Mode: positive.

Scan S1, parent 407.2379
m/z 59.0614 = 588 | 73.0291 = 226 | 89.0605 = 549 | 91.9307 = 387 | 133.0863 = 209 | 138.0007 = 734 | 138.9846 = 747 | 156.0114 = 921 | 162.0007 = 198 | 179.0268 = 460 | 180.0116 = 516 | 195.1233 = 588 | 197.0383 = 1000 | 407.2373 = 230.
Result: Low-mass fragments fit 89.0605 C4H9O2+, 73.0291 C3H5O2+, 59.0614 C2H7N2+. Often a marker: 89.0605 (polyethylene glycol unit); isomers are possible. Formula: undetermined. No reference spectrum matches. Observed at 5.1 min.

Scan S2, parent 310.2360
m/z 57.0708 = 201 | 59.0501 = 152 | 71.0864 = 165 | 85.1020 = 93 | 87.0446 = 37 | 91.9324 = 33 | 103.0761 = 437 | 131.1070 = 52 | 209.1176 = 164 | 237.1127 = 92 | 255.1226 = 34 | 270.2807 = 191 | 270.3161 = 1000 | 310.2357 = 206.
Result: Ion formula probably C18H32NO3+. The call may need more than this one scan. Observed at 5.3 min.

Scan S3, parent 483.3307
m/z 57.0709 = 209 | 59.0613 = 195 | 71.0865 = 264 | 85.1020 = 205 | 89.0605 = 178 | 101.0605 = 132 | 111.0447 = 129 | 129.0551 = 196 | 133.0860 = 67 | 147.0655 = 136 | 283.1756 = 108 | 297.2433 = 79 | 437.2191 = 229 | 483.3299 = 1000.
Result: Low-mass fragments fit 89.0605 C4H9O2+, 85.1020 C6H13+, 71.0865 C5H11+, 59.0613 C2H7N2+, 57.0709 C4H9+. Often a marker: 89.0605 (polyethylene glycol unit); isomers are possible. Formula: undetermined. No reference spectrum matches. Observed at 5.3 min.

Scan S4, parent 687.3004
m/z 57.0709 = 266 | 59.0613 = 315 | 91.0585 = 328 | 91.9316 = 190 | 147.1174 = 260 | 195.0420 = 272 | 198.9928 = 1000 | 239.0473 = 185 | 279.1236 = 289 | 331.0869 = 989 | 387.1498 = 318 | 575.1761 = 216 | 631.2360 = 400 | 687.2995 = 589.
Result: Low-mass fragments fit 147.1174 C11H15+, 59.0613 C2H7N2+, 57.0709 C4H9+. Formula: undetermined. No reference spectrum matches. Observed at 5.2 min.

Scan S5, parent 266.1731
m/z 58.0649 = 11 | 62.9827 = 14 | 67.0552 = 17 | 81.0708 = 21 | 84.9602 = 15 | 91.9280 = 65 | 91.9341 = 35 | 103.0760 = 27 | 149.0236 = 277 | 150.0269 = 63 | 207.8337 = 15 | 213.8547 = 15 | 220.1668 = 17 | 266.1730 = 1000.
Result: Composition C13H25NNaO3+; not identified further. This ion alone may not settle the call. Observed at 5.3 min.

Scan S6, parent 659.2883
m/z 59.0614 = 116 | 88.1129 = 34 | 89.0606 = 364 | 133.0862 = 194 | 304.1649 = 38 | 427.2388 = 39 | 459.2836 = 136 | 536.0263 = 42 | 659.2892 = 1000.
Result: Tentatively CC(C)(C)c1ccc(OP2(=O)OCC3(CO2)COP(=O)(Oc2ccc(C(C)(C)C)cc2C(C)(C)C)OC3)c(C(C)(C)C)c1 (C33H50O8P2, [M+Na]+). This ion alone may not settle the call. Confidence 0.50. Observed at 5.3 min.

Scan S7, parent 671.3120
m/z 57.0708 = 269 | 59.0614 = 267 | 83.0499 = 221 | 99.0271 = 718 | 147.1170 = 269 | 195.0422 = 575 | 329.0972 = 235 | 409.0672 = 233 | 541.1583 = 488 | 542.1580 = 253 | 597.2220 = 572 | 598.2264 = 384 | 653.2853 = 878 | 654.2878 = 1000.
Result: Mass differences fit NH3 to 654.2878. Low-mass fragments fit 59.0614 C2H7N2+, 57.0708 C4H9+. Ranked ion formulas (unconfirmed): C34H47N4O8S+ (score 0.18, explains 100%). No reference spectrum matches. Observed at 5.2 min.

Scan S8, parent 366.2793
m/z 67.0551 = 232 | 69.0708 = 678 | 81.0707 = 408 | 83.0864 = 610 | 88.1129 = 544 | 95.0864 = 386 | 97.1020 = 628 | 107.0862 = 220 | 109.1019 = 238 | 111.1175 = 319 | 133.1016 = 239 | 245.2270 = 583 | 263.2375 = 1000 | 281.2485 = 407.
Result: Ion formula probably C19H41ClNO3+. This ion alone may not settle the call. Confidence 0.83. Observed at 5.2 min.
Peak assignments: 67.0551: C5H7+; 69.0708: C5H9+; 81.0707: C6H9+; 83.0864: C6H11+; 95.0864: C7H11+; 97.1020: C7H13+; 107.0862: C8H11+; 109.1019: C8H13+; 111.1175: C8H15+; 133.1016: C10H13+

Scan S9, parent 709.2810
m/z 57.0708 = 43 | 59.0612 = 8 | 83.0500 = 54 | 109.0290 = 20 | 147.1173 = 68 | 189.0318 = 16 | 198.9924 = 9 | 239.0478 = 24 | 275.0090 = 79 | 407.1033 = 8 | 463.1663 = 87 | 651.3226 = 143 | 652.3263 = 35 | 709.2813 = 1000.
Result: Low-mass fragments fit 59.0612 C2H7N2+, 57.0708 C4H9+. Formula: undetermined. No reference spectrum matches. Observed at 5.2 min.

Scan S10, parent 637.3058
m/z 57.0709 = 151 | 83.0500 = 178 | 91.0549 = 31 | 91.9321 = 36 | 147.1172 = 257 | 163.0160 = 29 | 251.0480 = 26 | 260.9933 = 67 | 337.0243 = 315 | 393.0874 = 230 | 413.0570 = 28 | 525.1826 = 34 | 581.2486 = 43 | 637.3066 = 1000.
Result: Ion formula probably C23H46N6NaO13+. This scan alone may not settle the call. Confidence 0.73. Observed at 5.3 min.
Peak assignments: 57.0709: C4H9+; 83.0500: C5H7O+; 91.0549: C7H7+; 147.1172: C11H15+; 525.1826: C15H30N6NaO13+; 637.3066: C23H46N6NaO13+ precursor

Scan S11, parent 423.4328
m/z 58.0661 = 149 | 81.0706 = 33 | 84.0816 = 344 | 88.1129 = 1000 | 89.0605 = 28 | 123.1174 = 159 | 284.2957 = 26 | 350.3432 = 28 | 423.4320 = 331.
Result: [M+H]+ of C27H54N2O; probably N-(2,2,6,6-tetramethylpiperidin-4-yl)octadecanamide, CCCCCCCCCCCCCCCCCC(=O)NC1CC(C)(C)NC(C)(C)C1 or a near isomer. Confidence 0.74. Observed at 5.4 min.
Peak assignments: 58.0661: C3H8N+; 84.0816: C5H10N+; 88.1129: C5H14N+; 123.1174: C9H15+; 423.4320: C27H55N2O+ precursor
Possible structures for C27H54N2O [M+H]+ (probability): N-(2,2,6,6-tetramethylpiperidin-4-yl)octadecanamide, CCCCCCCCCCCCCCCCCC(=O)NC1CC(C)(C)NC(C)(C)C1 (0.74); none of these (0.26)

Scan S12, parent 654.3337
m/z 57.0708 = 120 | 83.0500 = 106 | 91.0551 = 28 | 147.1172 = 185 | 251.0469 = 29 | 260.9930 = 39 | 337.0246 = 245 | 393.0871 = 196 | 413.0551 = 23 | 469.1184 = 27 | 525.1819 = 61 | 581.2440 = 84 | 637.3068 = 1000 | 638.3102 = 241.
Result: Tentatively CC(C)(C)c1ccc(OP2(=O)OCC3(CO2)COP(=O)(Oc2ccc(C(C)(C)C)cc2C(C)(C)C)OC3)c(C(C)(C)C)c1 (C33H50O8P2, [M+NH4]+). Confidence 0.63. Observed at 5.3 min.
Peak assignments: 57.0708: C4H9+; 83.0500: C5H7O+; 147.1172: C11H15+; 393.0871: C15H23O8P2+; 525.1819: C25H35O8P2+; 581.2440: C29H43O8P2+ loss of C4H11N; 637.3068: C33H51O8P2+ loss of NH3
Possible structures for C33H50O8P2 [M+NH4]+ (probability): CC(C)(C)c1ccc(OP2(=O)OCC3(CO2)COP(=O)(Oc2ccc(C(C)(C)C)cc2C(C)(C)C)OC3)c(C(C)(C)C)c1 (0.63); none of these (0.37)

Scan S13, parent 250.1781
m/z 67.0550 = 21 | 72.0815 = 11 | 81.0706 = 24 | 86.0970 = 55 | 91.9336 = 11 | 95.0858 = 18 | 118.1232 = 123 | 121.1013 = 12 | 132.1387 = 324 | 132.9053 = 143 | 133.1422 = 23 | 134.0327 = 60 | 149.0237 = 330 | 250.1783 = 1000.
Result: Composition C13H25NNaO2+; not identified further. This ion alone may not settle the call. Observed at 5.3 min.

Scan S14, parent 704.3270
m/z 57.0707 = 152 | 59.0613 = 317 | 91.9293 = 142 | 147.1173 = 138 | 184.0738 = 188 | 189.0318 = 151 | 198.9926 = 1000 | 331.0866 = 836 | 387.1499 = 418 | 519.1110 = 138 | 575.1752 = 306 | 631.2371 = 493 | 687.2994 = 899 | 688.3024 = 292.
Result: Mass differences fit NH3 to 687.2994. Ranked ion formulas (unconfirmed): C38H44F2N5O6+ (score 0.84, explains 94%). Assuming C38H44F2N5O6+: assigned ions: 687.2994 C38H41F2N4O6+, 631.2371 C34H33F2N4O6+, 575.1752 C30H25F2N4O6+, 519.1110 C26H17F2N4O6+, 147.1173 C11H15+, 59.0613 C2H7N2+, 57.0707 C4H9+. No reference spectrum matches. Observed at 5.2 min.

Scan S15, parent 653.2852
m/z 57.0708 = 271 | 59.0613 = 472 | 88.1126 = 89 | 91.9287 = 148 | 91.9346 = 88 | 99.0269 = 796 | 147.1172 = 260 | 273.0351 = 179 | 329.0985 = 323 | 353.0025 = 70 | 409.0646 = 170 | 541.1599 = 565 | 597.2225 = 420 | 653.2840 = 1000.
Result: Mass differences fit C4H8 to 597.2225. Low-mass fragments fit 88.1126 C5H14N+, 59.0613 C2H7N2+, 57.0708 C4H9+. Ranked ion formulas (unconfirmed): C36H40F3N2O6+ (score 0.45, explains 83%). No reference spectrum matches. Observed at 5.2 min.

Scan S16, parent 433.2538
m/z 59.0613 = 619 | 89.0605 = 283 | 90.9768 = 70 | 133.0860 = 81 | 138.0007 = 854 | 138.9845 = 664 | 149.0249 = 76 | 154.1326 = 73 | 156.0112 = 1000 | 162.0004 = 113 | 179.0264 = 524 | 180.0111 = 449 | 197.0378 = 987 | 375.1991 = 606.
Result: Low-mass fragments fit 89.0605 C4H9O2+, 59.0613 C2H7N2+. Often a marker: 89.0605 (polyethylene glycol unit); isomers are possible. Ranked ion formulas (unconfirmed): C24H37N2O3S+ (score 0.10, explains 87%). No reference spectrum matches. Observed at 5.4 min.

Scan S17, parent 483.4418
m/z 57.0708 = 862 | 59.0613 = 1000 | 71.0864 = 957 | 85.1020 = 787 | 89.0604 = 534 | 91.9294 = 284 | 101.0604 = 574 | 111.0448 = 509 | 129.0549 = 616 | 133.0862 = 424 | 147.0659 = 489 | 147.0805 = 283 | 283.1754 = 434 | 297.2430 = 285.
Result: Likely formula C30H58O4 ([M+H]+, ion C30H59O4+). Class: Fatty Acyls. Confidence 0.90. Observed at 5.2 min.
Peak assignments: 57.0708: C4H9+; 71.0864: C5H11+; 85.1020: C6H13+; 101.0604: C5H9O2+; 111.0448: C6H7O2+; 129.0549: C6H9O3+; 147.0659: C6H11O4+; 147.0805: C10H11O+; 297.2430: C18H33O3+
Possible structures for C30H58O4 [M+H]+ (probability): bis(10-methylundecyl) hexanedioate, CC(C)CCCCCCCCCOC(=O)CCCCC(=O)OCCCCCCCCCC(C)C (0.09); didodecyl hexanedioate, CCCCCCCCCCCCOC(=O)CCCCC(=O)OCCCCCCCCCCCC (0.08); bis(2-ethyldecyl) hexanedioate, CCCCCCCCC(CC)COC(=O)CCCCC(=O)OCC(CC)CCCCCCCC (0.04); bis(2-butyloctyl) hexanedioate, CCCCCCC(CCCC)COC(=O)CCCCC(=O)OCC(CCCC)CCCCCC (0.03); none of these (0.76)

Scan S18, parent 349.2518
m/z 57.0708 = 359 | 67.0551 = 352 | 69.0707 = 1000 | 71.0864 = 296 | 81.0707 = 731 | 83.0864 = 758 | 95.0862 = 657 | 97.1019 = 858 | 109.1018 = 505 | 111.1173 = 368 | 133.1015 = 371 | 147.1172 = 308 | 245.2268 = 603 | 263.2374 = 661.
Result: Likely formula C19H37ClO3 ([M+H]+, ion C19H38ClO3+). This ion alone may not settle the call. Confidence 0.85. Observed at 5.2 min.
Peak assignments: 57.0708: C4H9+; 67.0551: C5H7+; 69.0707: C5H9+; 71.0864: C5H11+; 81.0707: C6H9+; 83.0864: C6H11+; 95.0862: C7H11+; 97.1019: C7H13+; 109.1018: C8H13+; 111.1173: C8H15+; 133.1015: C10H13+; 147.1172: C11H15+; 245.2268: C18H29+; 263.2374: C18H31O+ loss of CH7ClO2

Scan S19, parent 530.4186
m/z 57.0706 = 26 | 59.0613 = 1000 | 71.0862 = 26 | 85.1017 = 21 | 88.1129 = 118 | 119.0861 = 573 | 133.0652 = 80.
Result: Low-mass fragments fit 119.0861 C9H11+, 88.1129 C5H14N+, 59.0613 C2H7N2+. Formula: undetermined. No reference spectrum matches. Observed at 5.4 min.

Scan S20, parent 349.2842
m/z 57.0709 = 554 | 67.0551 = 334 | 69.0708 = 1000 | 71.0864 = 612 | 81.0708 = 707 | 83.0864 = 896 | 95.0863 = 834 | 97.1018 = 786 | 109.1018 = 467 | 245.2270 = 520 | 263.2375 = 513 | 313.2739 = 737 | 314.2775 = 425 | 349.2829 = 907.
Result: Likely formula C19H38N2O2 ([M+Na]+, ion C19H38N2NaO2+). This ion alone may not settle the call. Confidence 0.75. Observed at 5.2 min.
Peak assignments: 57.0709: C4H9+; 67.0551: C5H7+; 69.0708: C5H9+; 71.0864: C5H11+; 81.0708: C6H9+; 83.0864: C6H11+; 95.0863: C7H11+; 97.1018: C7H13+; 109.1018: C8H13+; 349.2829: C19H38N2NaO2+ precursor

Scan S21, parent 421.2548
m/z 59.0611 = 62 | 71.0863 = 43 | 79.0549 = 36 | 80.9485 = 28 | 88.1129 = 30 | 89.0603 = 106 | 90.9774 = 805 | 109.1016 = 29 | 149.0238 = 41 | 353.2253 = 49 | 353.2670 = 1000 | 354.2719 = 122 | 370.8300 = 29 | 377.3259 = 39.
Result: Low-mass fragments fit 89.0603 C4H9O2+, 59.0611 C2H7N2+. Formula: undetermined. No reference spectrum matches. Observed at 5.3 min.

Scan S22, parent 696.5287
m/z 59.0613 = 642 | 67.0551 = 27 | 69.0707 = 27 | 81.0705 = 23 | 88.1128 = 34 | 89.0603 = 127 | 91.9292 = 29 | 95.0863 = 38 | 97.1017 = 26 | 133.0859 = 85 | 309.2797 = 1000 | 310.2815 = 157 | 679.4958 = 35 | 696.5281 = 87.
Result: [M+NH4]+ of C36H70O11; a weak lead is CCCCCCCCC=CCCCCCCCC(=O)OCCOCCOCCOCCOCCOCCOCCOCCOCCO or something close to it. Class: Fatty Acyls. Confidence 0.57. Observed at 5.2 min.
Peak assignments: 89.0603: C4H9O2+; 133.0859: C6H13O3+; 309.2797: C20H37O2+; 696.5281: C36H74NO11+ precursor
Possible structures for C36H70O11 [M+NH4]+ (probability): CCCCCCCCC=CCCCCCCCC(=O)OCCOCCOCCOCCOCCOCCOCCOCCOCCO (0.57); none of these (0.43)

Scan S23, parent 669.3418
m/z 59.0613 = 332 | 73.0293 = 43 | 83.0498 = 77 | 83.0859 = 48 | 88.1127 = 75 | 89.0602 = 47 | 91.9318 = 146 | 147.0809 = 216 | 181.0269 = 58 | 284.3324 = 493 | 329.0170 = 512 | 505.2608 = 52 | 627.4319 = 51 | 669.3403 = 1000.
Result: Low-mass fragments fit 89.0602 C4H9O2+, 88.1127 C5H14N+, 83.0859 C6H11+, 73.0293 C3H5O2+, 59.0613 C2H7N2+. Formula: undetermined. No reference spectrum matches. Observed at 5.3 min.

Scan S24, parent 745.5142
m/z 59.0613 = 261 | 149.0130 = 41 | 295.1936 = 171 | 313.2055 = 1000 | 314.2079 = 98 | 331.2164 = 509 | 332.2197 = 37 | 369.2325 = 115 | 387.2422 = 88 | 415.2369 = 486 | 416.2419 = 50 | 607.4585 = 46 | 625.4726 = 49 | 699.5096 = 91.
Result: Low-mass fragments fit 59.0613 C2H7N2+. Ranked ion formulas (unconfirmed): C46H69N2O6+ (score 0.08, explains 93%). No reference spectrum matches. Observed at 5.3 min.

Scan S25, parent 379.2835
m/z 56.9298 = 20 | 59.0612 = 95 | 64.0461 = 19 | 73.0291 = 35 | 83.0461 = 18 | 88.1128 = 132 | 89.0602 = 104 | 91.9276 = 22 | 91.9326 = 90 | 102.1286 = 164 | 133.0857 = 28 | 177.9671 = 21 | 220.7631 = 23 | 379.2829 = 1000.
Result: Ion formula probably C23H39O4+. May be an in-source fragment. Observed at 5.4 min.

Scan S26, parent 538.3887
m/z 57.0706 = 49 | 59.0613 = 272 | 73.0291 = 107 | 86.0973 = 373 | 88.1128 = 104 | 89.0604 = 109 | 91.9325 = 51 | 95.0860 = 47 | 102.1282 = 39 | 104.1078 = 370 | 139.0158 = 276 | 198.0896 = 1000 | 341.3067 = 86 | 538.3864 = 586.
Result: Likely formula C27H56NO7P ([M+H]+, ion C27H57NO7P+). Class: Glycerophospholipids. Confidence 0.84. Observed at 5.1 min.
Peak assignments: 57.0706: C4H9+; 73.0291: C3H5O2+; 86.0973: C5H12N+; 88.1128: C5H14N+; 95.0860: C7H11+; 104.1078: C5H14NO+; 139.0158: C3H8O4P+; 198.0896: C6H17NO4P+; 341.3067: C21H41O3+; 538.3864: C27H57NO7P+ precursor
Possible structures (probability): CCCCCCCCCCCCCCCCOCC(COP(=O)(OC)OCC[N+](C)(C)C)OC(C)=O as [M]+ (0.12); CCCCCCCCCCCCCCCCCC(=O)OCC(O)COP(=O)([O-])OCCC[N+](C)(C)C as [M+H]+ (0.05); CCCCCCCCCCCCCCCCCC(=O)OCC(COP(=O)(O)OCC[N+](C)(C)C)OC as [M+H]+ (0.03); none of these (0.80)

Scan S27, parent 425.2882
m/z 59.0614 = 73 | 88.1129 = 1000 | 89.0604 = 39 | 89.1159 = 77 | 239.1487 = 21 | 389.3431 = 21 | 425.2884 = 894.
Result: Low-mass fragments fit 88.1129 C5H14N+, 59.0614 C2H7N2+. Formula: undetermined. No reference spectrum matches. Observed at 5.2 min.

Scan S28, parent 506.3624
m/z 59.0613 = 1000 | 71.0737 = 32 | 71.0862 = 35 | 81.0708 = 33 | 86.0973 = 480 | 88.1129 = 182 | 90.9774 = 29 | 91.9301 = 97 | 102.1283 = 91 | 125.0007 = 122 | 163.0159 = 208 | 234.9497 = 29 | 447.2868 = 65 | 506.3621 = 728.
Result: Ion formula probably C26H53NO6P+. This scan alone may not settle the call. Observed at 5.4 min.

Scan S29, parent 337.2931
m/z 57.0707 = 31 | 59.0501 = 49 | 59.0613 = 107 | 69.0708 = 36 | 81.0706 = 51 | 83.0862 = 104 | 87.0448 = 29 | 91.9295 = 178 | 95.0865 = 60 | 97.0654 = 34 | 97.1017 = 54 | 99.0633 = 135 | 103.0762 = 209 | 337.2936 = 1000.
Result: Low-mass fragments fit 97.1017 C7H13+, 95.0865 C7H11+, 87.0448 C4H7O2+, 83.0862 C6H11+, 81.0706 C6H9+, 69.0708 C5H9+, 59.0613 C2H7N2+, 59.0501 C3H7O+, 57.0707 C4H9+. Formula: undetermined. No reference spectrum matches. Observed at 5.3 min.

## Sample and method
Source: Homo sapiens
Mass spectrometer: Q-Exactive
Preparation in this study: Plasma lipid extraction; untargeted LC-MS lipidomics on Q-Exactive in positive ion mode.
Clinical group: early-stage lung cancer
Method: positive mode LC-MS, Q-Exactive
Material: plasma
Dataset: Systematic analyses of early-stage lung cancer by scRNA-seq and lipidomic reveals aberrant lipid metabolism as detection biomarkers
